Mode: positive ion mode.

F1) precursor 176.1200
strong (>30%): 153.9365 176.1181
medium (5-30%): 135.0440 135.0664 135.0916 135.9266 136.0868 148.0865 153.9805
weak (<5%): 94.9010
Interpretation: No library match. Formula: undetermined. Small ions: 136.0868 C7H10N3+, 135.0916 C8H11N2+. Retention 632 s.

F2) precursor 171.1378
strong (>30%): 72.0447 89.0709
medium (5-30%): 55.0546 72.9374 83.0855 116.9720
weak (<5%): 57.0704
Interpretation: Likely formula C10H18O2 ([M+H]+, ion C10H19O2+). Some main peaks are unassigned, so the spectrum may be mixed. Retention 645 s.

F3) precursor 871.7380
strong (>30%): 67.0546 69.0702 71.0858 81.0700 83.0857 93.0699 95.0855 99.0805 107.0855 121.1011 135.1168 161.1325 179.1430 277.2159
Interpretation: Likely formula C55H98O7 ([M+H]+, ion C55H99O7+). (p = 0.92). Retention 699 s.
Annotated peaks: 277.2159: C18H29O2+ | 179.1430: C12H19O+ | 161.1325: C12H17+ | 135.1168: C10H15+ | 121.1011: C9H13+ | 107.0855: C8H11+ | 99.0805: C6H11O+ | 95.0855: C7H11+ | 93.0699: C7H9+ | 83.0857: C6H11+ | 81.0700: C6H9+ | 71.0858: C5H11+ | 69.0702: C5H9+ | 67.0546: C5H7+

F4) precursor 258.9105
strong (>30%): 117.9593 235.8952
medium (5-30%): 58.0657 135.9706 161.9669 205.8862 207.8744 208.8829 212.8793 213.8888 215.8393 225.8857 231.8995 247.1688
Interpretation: Reads as inorganic or metal-containing ion. (p = 0.80). Retention 623 s.

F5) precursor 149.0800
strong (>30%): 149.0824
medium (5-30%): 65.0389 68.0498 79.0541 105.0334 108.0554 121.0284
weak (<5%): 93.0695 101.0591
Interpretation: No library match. Formula: undetermined. Small ions: 108.0554 C5H6N3+, 68.0498 C4H6N+. Retention 666 s.

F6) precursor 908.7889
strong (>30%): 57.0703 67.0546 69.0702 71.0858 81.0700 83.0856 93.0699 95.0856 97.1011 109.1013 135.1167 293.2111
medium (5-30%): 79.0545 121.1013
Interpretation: Ion formula probably C55H106NO8+. This ion alone may not settle the call. (p = 0.66). Retention 701 s.
Annotated peaks: 293.2111: C18H29O3+ | 135.1167: C10H15+ | 121.1013: C9H13+ | 109.1013: C8H13+ | 97.1011: C7H13+ | 95.0856: C7H11+ | 93.0699: C7H9+ | 83.0856: C6H11+ | 81.0700: C6H9+ | 79.0545: C6H7+ | 71.0858: C5H11+ | 69.0702: C5H9+ | 67.0546: C5H7+ | 57.0703: C4H9+

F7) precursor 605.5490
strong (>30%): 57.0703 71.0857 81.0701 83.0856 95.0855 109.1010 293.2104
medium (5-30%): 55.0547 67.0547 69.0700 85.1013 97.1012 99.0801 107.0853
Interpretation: Ion formula probably C39H73O4+. (p = 0.83). Retention 695 s.
Annotated peaks: 293.2104: C18H29O3+ | 109.1010: C8H13+ | 107.0853: C8H11+ | 99.0801: C6H11O+ | 97.1012: C7H13+ | 95.0855: C7H11+ | 85.1013: C6H13+ | 83.0856: C6H11+ | 81.0701: C6H9+ | 71.0857: C5H11+ | 69.0700: C5H9+ | 67.0547: C5H7+ | 57.0703: C4H9+ | 55.0547: C4H7+

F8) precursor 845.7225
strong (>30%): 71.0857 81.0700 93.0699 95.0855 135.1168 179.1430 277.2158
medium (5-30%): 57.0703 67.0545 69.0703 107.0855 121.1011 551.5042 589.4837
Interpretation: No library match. Formula: undetermined. Small ions: 135.1168 C10H15+, 121.1011 C9H13+, 107.0855 C8H11+, 95.0855 C7H11+, 93.0699 C7H9+, 81.0700 C6H9+, 71.0857 C5H11+, 69.0703 C5H9+, 67.0545 C5H7+, 57.0703 C4H9+. Retention 733 s.

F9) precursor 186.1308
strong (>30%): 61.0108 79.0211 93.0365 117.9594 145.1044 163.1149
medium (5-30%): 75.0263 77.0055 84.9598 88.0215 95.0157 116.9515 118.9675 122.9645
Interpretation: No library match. Formula: undetermined. Retention 608 s.

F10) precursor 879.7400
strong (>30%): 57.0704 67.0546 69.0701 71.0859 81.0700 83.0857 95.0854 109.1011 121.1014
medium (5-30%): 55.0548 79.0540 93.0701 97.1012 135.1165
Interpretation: Likely formula C55H100O6 ([M+Na]+, ion C55H100NaO6+). Likely class: Glycerolipids. (p = 0.89). Retention 733 s.
Annotated peaks: 135.1165: C10H15+ | 121.1014: C9H13+ | 109.1011: C8H13+ | 97.1012: C7H13+ | 95.0854: C7H11+ | 93.0701: C7H9+ | 83.0857: C6H11+ | 81.0700: C6H9+ | 79.0540: C6H7+ | 71.0859: C5H11+ | 69.0701: C5H9+ | 67.0546: C5H7+ | 57.0704: C4H9+ | 55.0548: C4H7+

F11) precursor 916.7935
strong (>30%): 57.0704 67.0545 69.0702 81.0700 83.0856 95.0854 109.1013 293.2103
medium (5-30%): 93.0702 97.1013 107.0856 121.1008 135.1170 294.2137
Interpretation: Ion formula probably C57H106NO7+. Retention 669 s.
Annotated peaks: 293.2103: C18H29O3+ | 135.1170: C10H15+ | 121.1008: C9H13+ | 109.1013: C8H13+ | 107.0856: C8H11+ | 97.1013: C7H13+ | 95.0854: C7H11+ | 93.0702: C7H9+ | 83.0856: C6H11+ | 81.0700: C6H9+ | 69.0702: C5H9+ | 67.0545: C5H7+ | 57.0704: C4H9+

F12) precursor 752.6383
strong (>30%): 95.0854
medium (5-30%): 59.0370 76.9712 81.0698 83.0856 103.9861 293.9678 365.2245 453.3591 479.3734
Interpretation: Ion formula probably C45H86NO7+. (p = 0.83). Retention 647 s.
Annotated peaks: 479.3734: C29H51O5+ | 453.3591: C27H49O5+ | 95.0854: C7H11+ | 83.0856: C6H11+ | 81.0698: C6H9+

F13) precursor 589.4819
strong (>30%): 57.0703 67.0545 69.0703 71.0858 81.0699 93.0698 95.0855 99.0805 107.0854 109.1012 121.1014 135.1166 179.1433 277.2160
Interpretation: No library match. Candidate ion formulas, none certain: C37H65O5+ 0.89. The first would be C37H64O5 as [M+H]+. Under C37H65O5+: peaks explained: 277.2160 C18H29O2+, 179.1433 C12H19O+, 135.1166 C10H15+, 121.1014 C9H13+, 109.1012 C8H13+, 107.0854 C8H11+, 99.0805 C6H11O+, 95.0855 C7H11+, 93.0698 C7H9+, 81.0699 C6H9+, 71.0858 C5H11+, 69.0703 C5H9+, 67.0545 C5H7+, 57.0703 C4H9+. Retention 703 s.

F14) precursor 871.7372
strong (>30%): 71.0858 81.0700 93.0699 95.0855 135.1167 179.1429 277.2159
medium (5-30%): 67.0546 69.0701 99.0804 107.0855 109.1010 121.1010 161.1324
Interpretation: Ion formula probably C53H100NaO7+. This ion alone may not settle the call. (p = 0.57). Retention 729 s.
Annotated peaks: 277.2159: C18H29O2+ | 179.1429: C12H19O+ | 161.1324: C12H17+ | 135.1167: C10H15+ | 121.1010: C9H13+ | 109.1010: C8H13+ | 107.0855: C8H11+ | 99.0804: C6H11O+ | 95.0855: C7H11+ | 93.0699: C7H9+ | 81.0700: C6H9+ | 71.0858: C5H11+ | 69.0701: C5H9+ | 67.0546: C5H7+

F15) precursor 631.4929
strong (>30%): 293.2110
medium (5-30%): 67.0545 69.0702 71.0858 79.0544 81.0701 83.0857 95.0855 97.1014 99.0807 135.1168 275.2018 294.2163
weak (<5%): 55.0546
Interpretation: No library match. Candidate ion formulas, none certain: C39H67O6+ 0.87. The first would be C39H66O6 as [M+H]+. Under C39H67O6+: fragments: 293.2110 C18H29O3+, 275.2018 C18H27O2+, 135.1168 C10H15+, 99.0807 C6H11O+, 97.1014 C7H13+, 95.0855 C7H11+, 83.0857 C6H11+, 81.0701 C6H9+, 79.0544 C6H7+, 71.0858 C5H11+, 69.0702 C5H9+, 67.0545 C5H7+, 55.0546 C4H7+. Retention 696 s.

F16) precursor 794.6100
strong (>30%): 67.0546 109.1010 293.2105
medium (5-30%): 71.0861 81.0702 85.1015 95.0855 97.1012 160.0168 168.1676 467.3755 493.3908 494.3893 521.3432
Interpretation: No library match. Formula: undetermined. Small ions: 109.1010 C8H13+, 97.1012 C7H13+, 95.0855 C7H11+, 85.1015 C6H13+, 81.0702 C6H9+, 71.0861 C5H11+, 67.0546 C5H7+. Retention 685 s.

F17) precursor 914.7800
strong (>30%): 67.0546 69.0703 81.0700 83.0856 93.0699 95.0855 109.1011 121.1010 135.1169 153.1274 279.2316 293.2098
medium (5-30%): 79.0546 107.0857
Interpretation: Likely formula C57H100O7 ([M+NH4]+, ion C57H104NO7+). Likely class: Glycerolipids. (p = 0.91). Retention 696 s.
Annotated peaks: 293.2098: C18H29O3+ | 279.2316: C18H31O2+ | 153.1274: C10H17O+ | 135.1169: C10H15+ | 121.1010: C9H13+ | 109.1011: C8H13+ | 107.0857: C8H11+ | 95.0855: C7H11+ | 93.0699: C7H9+ | 83.0856: C6H11+ | 81.0700: C6H9+ | 79.0546: C6H7+ | 69.0703: C5H9+ | 67.0546: C5H7+

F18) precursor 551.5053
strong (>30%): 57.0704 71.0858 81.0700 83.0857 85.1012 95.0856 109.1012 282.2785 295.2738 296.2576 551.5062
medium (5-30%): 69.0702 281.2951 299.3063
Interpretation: Composition C35H67O4+; not identified further. Likely class: Glycerolipids. (p = 1.00). Retention 674 s.
Annotated peaks: 551.5062: precursor | 109.1012: C8H13+ | 95.0856: C7H11+ | 85.1012: C6H13+ | 83.0857: C6H11+ | 81.0700: C6H9+ | 71.0858: C5H11+ | 69.0702: C5H9+ | 57.0704: C4H9+

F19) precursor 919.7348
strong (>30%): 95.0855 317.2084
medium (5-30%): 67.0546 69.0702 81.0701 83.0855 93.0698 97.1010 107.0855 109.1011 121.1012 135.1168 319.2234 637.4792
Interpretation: Ion formula probably C57H100NaO7+. Retention 732 s.
Annotated peaks: 637.4792: C39H66NaO5+ | 319.2234: C18H32NaO3+ | 317.2084: C18H30NaO3+ | 135.1168: C10H15+ | 121.1012: C9H13+ | 109.1011: C8H13+ | 107.0855: C8H11+ | 97.1010: C7H13+ | 95.0855: C7H11+ | 93.0698: C7H9+ | 83.0855: C6H11+ | 81.0701: C6H9+ | 69.0702: C5H9+ | 67.0546: C5H7+

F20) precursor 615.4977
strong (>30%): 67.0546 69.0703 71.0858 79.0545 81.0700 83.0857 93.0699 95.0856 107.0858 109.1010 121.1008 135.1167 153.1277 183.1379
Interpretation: Likely formula C39H66O5 ([M+H]+, ion C39H67O5+). (p = 0.81). Retention 685 s.
Annotated peaks: 183.1379: C11H19O2+ | 153.1277: C10H17O+ | 135.1167: C10H15+ | 121.1008: C9H13+ | 109.1010: C8H13+ | 107.0858: C8H11+ | 95.0856: C7H11+ | 93.0699: C7H9+ | 83.0857: C6H11+ | 81.0700: C6H9+ | 79.0545: C6H7+ | 71.0858: C5H11+ | 69.0703: C5H9+ | 67.0546: C5H7+

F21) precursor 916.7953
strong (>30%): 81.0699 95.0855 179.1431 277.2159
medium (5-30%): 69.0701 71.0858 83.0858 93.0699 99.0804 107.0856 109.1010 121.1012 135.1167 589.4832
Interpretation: Likely formula C57H102O7 ([M+NH4]+, ion C57H106NO7+). Likely class: Glycerolipids. (p = 0.94). Retention 726 s.
Annotated peaks: 589.4832: C37H65O5+ | 277.2159: C18H29O2+ | 179.1431: C12H19O+ | 135.1167: C10H15+ | 121.1012: C9H13+ | 109.1010: C8H13+ | 107.0856: C8H11+ | 99.0804: C6H11O+ | 95.0855: C7H11+ | 93.0699: C7H9+ | 83.0858: C6H11+ | 81.0699: C6H9+ | 71.0858: C5H11+ | 69.0701: C5H9+

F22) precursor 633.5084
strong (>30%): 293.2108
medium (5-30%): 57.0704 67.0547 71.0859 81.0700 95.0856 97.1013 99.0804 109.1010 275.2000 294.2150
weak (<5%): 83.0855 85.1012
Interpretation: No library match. Candidate ion formulas, none certain: C39H69O6+ 0.89. The first would be C39H68O6 as [M+H]+. Under C39H69O6+: fragments: 293.2108 C18H29O3+, 275.2000 C18H27O2+, 109.1010 C8H13+, 99.0804 C6H11O+, 97.1013 C7H13+, 95.0856 C7H11+, 85.1012 C6H13+, 83.0855 C6H11+, 81.0700 C6H9+, 71.0859 C5H11+, 67.0547 C5H7+, 57.0704 C4H9+. Retention 644 s.

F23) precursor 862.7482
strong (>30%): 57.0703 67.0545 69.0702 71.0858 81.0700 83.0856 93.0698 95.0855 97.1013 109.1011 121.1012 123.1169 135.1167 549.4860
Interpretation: Likely formula C53H96O7 ([M+NH4]+, ion C53H100NO7+). Likely class: Glycerolipids. (p = 0.92). Retention 703 s.
Annotated peaks: 549.4860: C35H65O4+ | 135.1167: C10H15+ | 123.1169: C9H15+ | 121.1012: C9H13+ | 109.1011: C8H13+ | 97.1013: C7H13+ | 95.0855: C7H11+ | 93.0698: C7H9+ | 83.0856: C6H11+ | 81.0700: C6H9+ | 71.0858: C5H11+ | 69.0702: C5H9+ | 67.0545: C5H7+ | 57.0703: C4H9+

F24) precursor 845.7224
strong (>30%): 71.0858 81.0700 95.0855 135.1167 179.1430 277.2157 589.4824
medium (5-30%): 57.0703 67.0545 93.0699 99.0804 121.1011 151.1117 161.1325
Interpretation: Likely formula C53H96O7 ([M+H]+, ion C53H97O7+). This ion alone may not settle the call. (p = 0.82). Retention 703 s.
Annotated peaks: 589.4824: C37H65O5+ | 277.2157: C18H29O2+ | 179.1430: C12H19O+ | 161.1325: C12H17+ | 151.1117: C10H15O+ | 135.1167: C10H15+ | 121.1011: C9H13+ | 99.0804: C6H11O+ | 95.0855: C7H11+ | 93.0699: C7H9+ | 81.0700: C6H9+ | 71.0858: C5H11+ | 67.0545: C5H7+ | 57.0703: C4H9+

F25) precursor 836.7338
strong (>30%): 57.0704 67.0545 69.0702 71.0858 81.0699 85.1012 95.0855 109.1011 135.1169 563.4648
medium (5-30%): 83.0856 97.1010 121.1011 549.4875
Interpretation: Ion formula probably C51H98NO7+. Retention 643 s.
Annotated peaks: 563.4648: C35H63O5+ | 549.4875: C35H65O4+ | 135.1169: C10H15+ | 121.1011: C9H13+ | 109.1011: C8H13+ | 97.1010: C7H13+ | 95.0855: C7H11+ | 85.1012: C6H13+ | 83.0856: C6H11+ | 81.0699: C6H9+ | 71.0858: C5H11+ | 69.0702: C5H9+ | 67.0545: C5H7+ | 57.0704: C4H9+

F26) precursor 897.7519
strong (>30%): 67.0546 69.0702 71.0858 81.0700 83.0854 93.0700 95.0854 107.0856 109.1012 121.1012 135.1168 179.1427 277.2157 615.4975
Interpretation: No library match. Formula: undetermined. Small ions: 135.1168 C10H15+, 121.1012 C9H13+, 109.1012 C8H13+, 107.0856 C8H11+, 95.0854 C7H11+, 93.0700 C7H9+, 83.0854 C6H11+, 81.0700 C6H9+, 71.0858 C5H11+, 69.0702 C5H9+, 67.0546 C5H7+. Retention 704 s.

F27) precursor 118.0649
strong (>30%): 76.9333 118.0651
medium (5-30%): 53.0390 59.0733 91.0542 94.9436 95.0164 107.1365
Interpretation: Composition C8H8N+; not identified further. Retention 660 s.

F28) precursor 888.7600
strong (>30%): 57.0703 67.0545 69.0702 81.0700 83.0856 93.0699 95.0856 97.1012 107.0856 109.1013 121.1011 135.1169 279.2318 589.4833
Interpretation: Ion formula probably C55H102NO7+. This ion alone may not settle the call. (p = 0.52). Retention 674 s.
Annotated peaks: 589.4833: C37H65O5+ | 279.2318: C18H31O2+ | 135.1169: C10H15+ | 121.1011: C9H13+ | 109.1013: C8H13+ | 107.0856: C8H11+ | 97.1012: C7H13+ | 95.0856: C7H11+ | 93.0699: C7H9+ | 83.0856: C6H11+ | 81.0700: C6H9+ | 69.0702: C5H9+ | 67.0545: C5H7+ | 57.0703: C4H9+

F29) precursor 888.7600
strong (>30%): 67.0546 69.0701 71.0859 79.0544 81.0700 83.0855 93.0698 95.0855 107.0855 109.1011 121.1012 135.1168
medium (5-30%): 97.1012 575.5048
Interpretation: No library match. Formula: undetermined. Small ions: 135.1168 C10H15+, 121.1012 C9H13+, 109.1011 C8H13+, 107.0855 C8H11+, 97.1012 C7H13+, 95.0855 C7H11+, 93.0698 C7H9+, 83.0855 C6H11+, 81.0700 C6H9+, 79.0544 C6H7+, 71.0859 C5H11+, 69.0701 C5H9+, 67.0546 C5H7+. Retention 704 s.

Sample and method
Instrument: Q Exactive
This injection: run type: blank
Project: ABX 3D Mouse Plates 22-28
